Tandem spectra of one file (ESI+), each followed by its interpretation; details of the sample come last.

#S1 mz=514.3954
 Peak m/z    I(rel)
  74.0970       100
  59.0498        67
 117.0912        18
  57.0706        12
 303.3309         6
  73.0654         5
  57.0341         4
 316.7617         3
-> By mass alone: 117.0912 C6H13O2+, 74.0970 C4H12N+. It comes off at 8.2 min.

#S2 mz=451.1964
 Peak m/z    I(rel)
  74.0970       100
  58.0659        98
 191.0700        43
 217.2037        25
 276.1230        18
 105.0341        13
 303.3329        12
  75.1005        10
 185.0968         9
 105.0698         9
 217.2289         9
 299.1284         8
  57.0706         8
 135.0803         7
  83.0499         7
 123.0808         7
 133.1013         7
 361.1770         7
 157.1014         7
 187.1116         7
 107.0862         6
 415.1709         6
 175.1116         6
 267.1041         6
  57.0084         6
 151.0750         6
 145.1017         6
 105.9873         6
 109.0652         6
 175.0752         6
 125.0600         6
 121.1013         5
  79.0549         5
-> Best ion formula, uncertain: C23H31O9+. The call may need more than this one scan. Some main peaks are unassigned, so the spectrum may be mixed. It comes off at 6.4 min.

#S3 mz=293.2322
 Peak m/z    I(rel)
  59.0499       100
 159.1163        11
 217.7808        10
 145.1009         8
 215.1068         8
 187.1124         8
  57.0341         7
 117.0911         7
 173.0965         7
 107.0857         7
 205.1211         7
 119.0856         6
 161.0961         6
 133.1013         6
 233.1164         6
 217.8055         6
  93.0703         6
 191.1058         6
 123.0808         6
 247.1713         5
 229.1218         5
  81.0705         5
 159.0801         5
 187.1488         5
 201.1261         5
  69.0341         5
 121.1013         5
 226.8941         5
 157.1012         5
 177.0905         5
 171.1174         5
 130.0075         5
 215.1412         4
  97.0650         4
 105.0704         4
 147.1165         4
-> By mass alone: 117.0911 C6H13O2+, 93.0703 C7H9+, 81.0705 C6H9+, 69.0341 C4H5O+, 57.0341 C3H5O+. It comes off at 6.8 min.

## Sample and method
Source given for the study: environmental samples
Instrument: Q Exactive HF
Preparation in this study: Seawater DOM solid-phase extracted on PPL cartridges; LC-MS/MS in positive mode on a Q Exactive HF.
Method: LC-MS/MS positive mode, Q Exactive HF
Material: seawater dissolved organic matter
Extract: PPL solid-phase extraction
Setting: ocean cast 12
Data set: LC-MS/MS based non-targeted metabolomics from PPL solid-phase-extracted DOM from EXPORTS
Keywords: DOM, LC-MS/MS
Repository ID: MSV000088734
